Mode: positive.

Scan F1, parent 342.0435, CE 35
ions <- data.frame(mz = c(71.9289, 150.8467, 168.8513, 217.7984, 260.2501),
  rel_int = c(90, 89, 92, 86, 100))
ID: Reads as inorganic or metal-containing ion. tR 476 s.

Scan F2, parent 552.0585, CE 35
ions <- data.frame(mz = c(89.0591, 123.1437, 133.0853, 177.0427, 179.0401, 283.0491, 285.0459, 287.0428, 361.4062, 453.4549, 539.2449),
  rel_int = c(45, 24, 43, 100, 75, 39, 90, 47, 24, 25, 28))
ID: No confident formula. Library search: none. tR 477 s.

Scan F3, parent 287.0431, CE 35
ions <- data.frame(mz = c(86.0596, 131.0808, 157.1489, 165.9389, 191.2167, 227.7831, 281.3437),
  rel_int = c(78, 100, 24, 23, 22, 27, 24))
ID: No confident formula. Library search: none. tR 478 s.

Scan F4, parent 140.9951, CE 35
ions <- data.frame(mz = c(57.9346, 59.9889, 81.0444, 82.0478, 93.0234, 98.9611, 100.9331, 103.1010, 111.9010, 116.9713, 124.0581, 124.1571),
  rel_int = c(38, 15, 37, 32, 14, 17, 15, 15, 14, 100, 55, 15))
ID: Reads as inorganic or metal-containing ion. A better scan would help confirm this. tR 483 s.

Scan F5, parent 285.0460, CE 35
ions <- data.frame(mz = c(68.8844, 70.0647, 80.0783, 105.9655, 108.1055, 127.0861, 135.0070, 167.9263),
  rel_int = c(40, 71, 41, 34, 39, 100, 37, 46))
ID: Likely Sulfaethidole, CCc1nnc(NS(=O)(=O)c2ccc(N)cc2)s1 or a close isomer (C10H12N4O2S2, [M+H]+). A better scan would help confirm this. tR 478 s.
Annotated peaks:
m/z 70.0647 C4H8N+
m/z 127.0861 C6H11N2O+
Structure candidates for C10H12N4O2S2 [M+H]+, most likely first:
Sulfaethidole, CCc1nnc(NS(=O)(=O)c2ccc(N)cc2)s1, p=35%
not listed, p=65%

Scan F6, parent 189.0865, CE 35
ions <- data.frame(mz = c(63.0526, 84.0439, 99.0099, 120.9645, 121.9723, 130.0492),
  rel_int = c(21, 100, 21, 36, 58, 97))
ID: Tentatively Aceglutamide, CC(=O)NC(CCC(N)=O)C(=O)O (C7H12N2O4, [M+H]+). tR 482 s.
Annotated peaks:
m/z 84.0439 C4H6NO+
m/z 130.0492 C5H8NO3+
Structure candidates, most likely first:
Aceglutamide, CC(=O)NC(CCC(N)=O)C(=O)O as [M+H]+, p=55%
5-acetamido-2-amino-5-oxopentanoic acid, CC(=O)NC(=O)CCC(N)C(=O)O as [M+H]+, p=5%
1-acetyl-5-oxopyrrolidine-2-carboxylic acid, CC(=O)N1C(=O)CCC1C(=O)O as [M+NH4]+, p=3%
not listed, p=37%

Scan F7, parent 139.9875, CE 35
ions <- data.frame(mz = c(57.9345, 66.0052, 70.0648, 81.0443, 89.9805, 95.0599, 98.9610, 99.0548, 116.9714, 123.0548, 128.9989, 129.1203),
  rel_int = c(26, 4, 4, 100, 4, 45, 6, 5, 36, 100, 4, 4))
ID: Reads as inorganic or metal-containing ion. A better scan would help confirm this. The spectrum may be mixed. tR 481 s.

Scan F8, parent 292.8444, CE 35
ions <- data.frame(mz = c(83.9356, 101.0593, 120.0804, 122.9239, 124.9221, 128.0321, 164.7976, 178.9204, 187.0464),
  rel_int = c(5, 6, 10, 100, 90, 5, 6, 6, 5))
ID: Reads as inorganic or metal-containing ion. tR 486 s.

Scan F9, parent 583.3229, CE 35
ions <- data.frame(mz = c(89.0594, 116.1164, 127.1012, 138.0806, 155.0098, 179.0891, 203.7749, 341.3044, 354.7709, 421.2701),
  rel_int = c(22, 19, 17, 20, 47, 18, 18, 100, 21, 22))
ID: Probably LPI 18:0, C27H53O12P, as [M+H-H2O]+. A better scan would help confirm this. tR 480 s.
Annotated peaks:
m/z 89.0594 C4H9O2+
m/z 155.0098 C3H8O5P+
m/z 341.3044 C21H41O3+
m/z 421.2701 C21H42O6P+

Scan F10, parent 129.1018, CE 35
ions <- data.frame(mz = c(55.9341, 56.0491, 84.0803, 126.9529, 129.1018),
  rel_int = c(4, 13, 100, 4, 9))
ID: C6H13N2O+; most likely C6H12N2O as [M+H]+. No structure assigned. Likely class: Carboxylic acids and derivatives. tR 482 s.
Annotated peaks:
m/z 56.0491 C3H6N+
m/z 84.0803 C5H10N+
m/z 129.1018 C6H13N2O+ precursor
Structure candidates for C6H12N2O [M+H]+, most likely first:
NC1CCCCNC1=O, p=37%
not listed, p=63%

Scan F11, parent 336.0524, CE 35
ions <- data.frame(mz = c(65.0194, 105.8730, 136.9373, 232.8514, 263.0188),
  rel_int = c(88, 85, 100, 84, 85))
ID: Reads as inorganic or metal-containing ion. tR 475 s.

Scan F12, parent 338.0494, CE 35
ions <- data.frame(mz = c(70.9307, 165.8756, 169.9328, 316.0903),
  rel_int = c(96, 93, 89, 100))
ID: Reads as inorganic or metal-containing ion. tR 474 s.

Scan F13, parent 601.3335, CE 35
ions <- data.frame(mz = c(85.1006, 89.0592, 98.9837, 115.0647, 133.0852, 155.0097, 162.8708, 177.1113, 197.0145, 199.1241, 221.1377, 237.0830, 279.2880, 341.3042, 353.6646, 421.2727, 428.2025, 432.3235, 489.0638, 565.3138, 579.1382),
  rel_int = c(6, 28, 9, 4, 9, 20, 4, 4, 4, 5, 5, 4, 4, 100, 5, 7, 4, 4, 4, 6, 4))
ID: Probably LPI 18:0, C27H53O12P, as [M+H]+. The spectrum may be mixed. tR 481 s.
Annotated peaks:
m/z 85.1006 C6H13+
m/z 89.0592 C4H9O2+
m/z 98.9837 H4O4P+
m/z 133.0852 C6H13O3+
m/z 155.0097 C3H8O5P+
m/z 177.1113 C8H17O4+
m/z 221.1377 C10H21O5+
m/z 341.3042 C21H41O3+

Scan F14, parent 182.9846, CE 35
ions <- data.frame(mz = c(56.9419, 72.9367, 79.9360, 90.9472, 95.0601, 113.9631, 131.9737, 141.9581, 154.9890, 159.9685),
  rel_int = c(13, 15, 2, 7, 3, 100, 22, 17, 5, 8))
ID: Reads as inorganic or metal-containing ion. tR 481 s.

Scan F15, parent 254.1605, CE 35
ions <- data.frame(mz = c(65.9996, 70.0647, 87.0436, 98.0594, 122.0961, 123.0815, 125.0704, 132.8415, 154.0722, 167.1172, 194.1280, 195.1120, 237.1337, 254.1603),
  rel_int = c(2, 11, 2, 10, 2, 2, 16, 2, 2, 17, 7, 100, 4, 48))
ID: [M+H]+ of C11H19N5O2; a weak lead is Verpacamide A, NC(N)=NCCCC1NC(=O)C2CCCN2C1=O or something close to it. tR 486 s.
Annotated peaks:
m/z 70.0647 C4H8N+
m/z 98.0594 C5H8NO+
m/z 125.0704 C6H9N2O+
m/z 167.1172 C9H15N2O+
m/z 194.1280 C10H16N3O+
m/z 195.1120 C10H15N2O2+
m/z 254.1603 C11H20N5O2+ precursor
Structure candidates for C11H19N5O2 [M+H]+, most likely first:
Verpacamide A, NC(N)=NCCCC1NC(=O)C2CCCN2C1=O, p=59%
not listed, p=41%

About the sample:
MS platform: Obitrap ID-X Tribrid
Study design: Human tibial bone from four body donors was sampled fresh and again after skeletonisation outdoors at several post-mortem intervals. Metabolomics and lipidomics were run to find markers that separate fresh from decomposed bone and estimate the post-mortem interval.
Run type: pooled QC
Method: HILIC, positive ESI, metabolomics
This injection: material: Bone
Dataset: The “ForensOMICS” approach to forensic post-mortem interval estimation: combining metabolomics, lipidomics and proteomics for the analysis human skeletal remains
